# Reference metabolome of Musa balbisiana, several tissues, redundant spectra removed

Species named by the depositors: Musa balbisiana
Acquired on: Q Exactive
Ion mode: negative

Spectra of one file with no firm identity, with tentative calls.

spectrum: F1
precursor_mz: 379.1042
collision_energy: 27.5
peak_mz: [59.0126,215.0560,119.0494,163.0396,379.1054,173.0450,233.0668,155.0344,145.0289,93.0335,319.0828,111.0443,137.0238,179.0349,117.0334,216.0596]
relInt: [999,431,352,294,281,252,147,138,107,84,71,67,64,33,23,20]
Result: No confident formula. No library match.

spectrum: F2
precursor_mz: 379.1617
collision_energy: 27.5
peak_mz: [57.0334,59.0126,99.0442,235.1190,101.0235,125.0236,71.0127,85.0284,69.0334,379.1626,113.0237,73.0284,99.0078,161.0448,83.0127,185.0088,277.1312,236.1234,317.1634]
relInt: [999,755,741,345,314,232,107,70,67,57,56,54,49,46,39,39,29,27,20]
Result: Formula candidates: C17H23N4O6- (score 0.08, explains 94%). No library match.

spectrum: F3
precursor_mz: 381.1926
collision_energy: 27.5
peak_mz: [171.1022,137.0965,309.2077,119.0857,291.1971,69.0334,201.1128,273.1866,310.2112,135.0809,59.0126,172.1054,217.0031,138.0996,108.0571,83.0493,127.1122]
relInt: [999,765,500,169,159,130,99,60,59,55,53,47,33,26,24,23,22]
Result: No confident formula. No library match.

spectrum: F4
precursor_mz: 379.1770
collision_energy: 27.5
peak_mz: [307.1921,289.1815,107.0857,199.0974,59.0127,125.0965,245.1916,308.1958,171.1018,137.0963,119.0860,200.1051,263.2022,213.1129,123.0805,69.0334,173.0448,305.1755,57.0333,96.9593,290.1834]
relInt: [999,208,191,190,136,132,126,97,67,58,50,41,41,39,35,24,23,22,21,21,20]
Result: Best ion formula, uncertain: C20H27O7-.
Annotated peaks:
- 307.1921 = C18H27O4-
- 289.1815 = C18H25O3-
- 263.2022 = C17H27O2-
- 245.1916 = C17H25O-
- 199.0974 = C10H15O4-
- 125.0965 = C8H13O-
- 119.0860 = C9H11-

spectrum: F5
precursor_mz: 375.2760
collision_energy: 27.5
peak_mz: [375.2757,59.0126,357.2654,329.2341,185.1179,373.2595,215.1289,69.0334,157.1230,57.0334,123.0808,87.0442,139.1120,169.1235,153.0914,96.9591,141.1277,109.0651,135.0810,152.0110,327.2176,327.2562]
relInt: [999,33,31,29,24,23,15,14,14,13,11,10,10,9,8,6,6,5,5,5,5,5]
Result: Precursor loses H2O to 357.2654, C2H6O to 329.2341. Low-mass fragments fit 169.1235 C10H17O2-. No confident formula. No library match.

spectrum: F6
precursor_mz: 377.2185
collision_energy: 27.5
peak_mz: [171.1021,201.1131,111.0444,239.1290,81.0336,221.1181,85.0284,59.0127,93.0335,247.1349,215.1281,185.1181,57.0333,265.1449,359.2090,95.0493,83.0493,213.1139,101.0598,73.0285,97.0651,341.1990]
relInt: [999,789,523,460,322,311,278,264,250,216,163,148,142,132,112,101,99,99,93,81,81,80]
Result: C18H33O8-; most likely C18H34O8 as [M-H]-. No structure assigned.

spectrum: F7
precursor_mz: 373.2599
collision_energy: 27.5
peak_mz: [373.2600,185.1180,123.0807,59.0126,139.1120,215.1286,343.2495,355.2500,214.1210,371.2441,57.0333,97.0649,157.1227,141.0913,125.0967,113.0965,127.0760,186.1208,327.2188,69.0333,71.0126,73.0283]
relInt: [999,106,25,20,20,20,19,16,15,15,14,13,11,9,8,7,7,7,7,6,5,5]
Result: Precursor loses H2O to 355.2500, CH2O to 343.2495. No confident formula. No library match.

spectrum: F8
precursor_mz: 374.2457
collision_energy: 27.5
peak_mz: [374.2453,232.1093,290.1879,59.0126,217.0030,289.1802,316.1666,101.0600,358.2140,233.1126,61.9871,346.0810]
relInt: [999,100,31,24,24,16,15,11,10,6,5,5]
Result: C21H32N3O3-; most likely C21H33N3O3 as [M-H]-. No structure assigned. Likely class: Benzene and substituted derivatives.
Annotated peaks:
- 374.2453 = C21H32N3O3- precursor
- 358.2140 = C20H28N3O3-
- 316.1666 = C17H22N3O3-
- 290.1879 = C16H24N3O2-
- 289.1802 = C16H23N3O2-•
- 232.1093 = C12H14N3O2-
Possible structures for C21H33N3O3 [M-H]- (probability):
- 0.47 CC(C)(C)C(=O)Nc1cc(NC(=O)C(C)(C)C)cc(NC(=O)C(C)(C)C)c1
- 0.04 CC(C)(C)C(=O)Nc1ccc(NC(=O)C(C)(C)C)c(NC(=O)C(C)(C)C)c1
- 0.04 N-[3,5-bis(2-methylbutanoylamino)phenyl]-2-methylbutanamide, CCC(C)C(=O)Nc1cc(NC(=O)C(C)CC)cc(NC(=O)C(C)CC)c1
- 0.45 something else

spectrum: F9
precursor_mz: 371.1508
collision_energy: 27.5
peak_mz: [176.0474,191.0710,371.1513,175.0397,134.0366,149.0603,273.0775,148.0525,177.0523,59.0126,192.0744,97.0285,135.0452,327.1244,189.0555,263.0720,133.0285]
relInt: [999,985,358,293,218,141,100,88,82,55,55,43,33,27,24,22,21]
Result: No confident formula. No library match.

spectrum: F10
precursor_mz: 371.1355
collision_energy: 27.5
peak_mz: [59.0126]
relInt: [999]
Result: Best ion formula, uncertain: C17H23O9-.

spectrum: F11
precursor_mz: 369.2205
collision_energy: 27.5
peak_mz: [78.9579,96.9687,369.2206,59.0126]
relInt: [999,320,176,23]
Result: Best ion formula, uncertain: C20H34O4P-.

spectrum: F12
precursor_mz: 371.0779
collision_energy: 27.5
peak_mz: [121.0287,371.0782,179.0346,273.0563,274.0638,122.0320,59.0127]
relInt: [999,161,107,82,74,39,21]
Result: No confident formula. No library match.

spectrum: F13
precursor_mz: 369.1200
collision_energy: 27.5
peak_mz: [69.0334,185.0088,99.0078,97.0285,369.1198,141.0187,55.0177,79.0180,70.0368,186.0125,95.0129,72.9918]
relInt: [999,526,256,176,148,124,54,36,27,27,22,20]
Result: Formula candidates: C18H17N4O5- (score 0.13, explains 90%). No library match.

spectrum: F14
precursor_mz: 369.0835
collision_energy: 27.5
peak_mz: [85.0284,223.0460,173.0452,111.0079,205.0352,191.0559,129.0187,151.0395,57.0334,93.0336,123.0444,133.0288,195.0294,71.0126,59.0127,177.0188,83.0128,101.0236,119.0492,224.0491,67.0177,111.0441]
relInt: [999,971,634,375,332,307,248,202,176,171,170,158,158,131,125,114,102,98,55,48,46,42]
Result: No confident formula. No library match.

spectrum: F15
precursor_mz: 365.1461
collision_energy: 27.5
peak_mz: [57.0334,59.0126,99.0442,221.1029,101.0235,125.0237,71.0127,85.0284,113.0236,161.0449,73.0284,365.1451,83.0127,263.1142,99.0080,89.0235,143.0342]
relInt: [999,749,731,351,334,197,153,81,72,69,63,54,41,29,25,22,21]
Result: Formula candidates: C16H21N4O6- (score 0.08, explains 94%). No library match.

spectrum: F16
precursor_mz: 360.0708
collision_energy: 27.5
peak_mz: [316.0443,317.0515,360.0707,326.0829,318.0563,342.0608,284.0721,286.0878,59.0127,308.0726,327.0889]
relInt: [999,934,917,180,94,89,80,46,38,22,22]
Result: Precursor loses H2S to 326.0829. Formula candidates: C21H14NO3S- (score 0.13, explains 79%); C13H18N3O5S2- (score 0.08, explains 88%). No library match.

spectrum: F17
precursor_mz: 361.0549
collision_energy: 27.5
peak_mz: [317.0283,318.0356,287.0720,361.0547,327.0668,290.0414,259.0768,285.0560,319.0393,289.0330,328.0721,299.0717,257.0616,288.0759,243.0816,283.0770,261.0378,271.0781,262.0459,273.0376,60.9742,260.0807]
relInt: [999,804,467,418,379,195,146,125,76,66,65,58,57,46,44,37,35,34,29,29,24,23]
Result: Precursor loses H2S to 327.0668. Formula candidates: C21H13O4S- (score 0.42, explains 85%). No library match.

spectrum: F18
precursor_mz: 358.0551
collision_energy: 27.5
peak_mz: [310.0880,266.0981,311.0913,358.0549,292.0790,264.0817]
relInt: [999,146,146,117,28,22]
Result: Formula candidates: C13H16N3O5S2- (score 0.12, explains 73%). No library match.

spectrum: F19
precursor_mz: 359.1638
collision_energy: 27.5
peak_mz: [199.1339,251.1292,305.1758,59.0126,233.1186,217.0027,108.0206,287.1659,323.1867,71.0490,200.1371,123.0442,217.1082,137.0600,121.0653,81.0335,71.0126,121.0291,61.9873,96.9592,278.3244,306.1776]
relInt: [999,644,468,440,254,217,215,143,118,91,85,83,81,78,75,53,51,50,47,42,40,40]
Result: Precursor loses HCl to 323.1867. Low-mass fragments fit 108.0206 C4H2N3O-. No confident formula. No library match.

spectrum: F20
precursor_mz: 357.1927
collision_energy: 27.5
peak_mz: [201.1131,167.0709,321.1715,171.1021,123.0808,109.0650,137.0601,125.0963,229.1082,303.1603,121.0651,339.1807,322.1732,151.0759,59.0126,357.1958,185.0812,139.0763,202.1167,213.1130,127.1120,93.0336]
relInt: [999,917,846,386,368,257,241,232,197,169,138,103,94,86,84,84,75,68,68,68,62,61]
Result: Precursor loses 2 H2O to 321.1715. No confident formula. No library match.

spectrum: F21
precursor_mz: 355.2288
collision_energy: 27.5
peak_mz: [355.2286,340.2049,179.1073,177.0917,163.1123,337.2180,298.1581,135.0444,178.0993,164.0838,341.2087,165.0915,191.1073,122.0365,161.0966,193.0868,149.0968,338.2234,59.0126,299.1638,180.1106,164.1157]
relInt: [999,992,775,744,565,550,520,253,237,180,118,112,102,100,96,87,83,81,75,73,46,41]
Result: Precursor loses H2O to 337.2180. Low-mass fragments fit 122.0365 C5H4N3O-. No confident formula. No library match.

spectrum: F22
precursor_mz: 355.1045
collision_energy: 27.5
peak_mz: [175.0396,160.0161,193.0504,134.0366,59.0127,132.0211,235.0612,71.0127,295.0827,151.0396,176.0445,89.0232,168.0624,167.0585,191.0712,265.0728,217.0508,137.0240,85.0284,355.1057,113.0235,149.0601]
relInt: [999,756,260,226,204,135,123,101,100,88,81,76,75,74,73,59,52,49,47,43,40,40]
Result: Formula candidates: C17H15N4O5- (score 0.30, explains 96%). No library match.
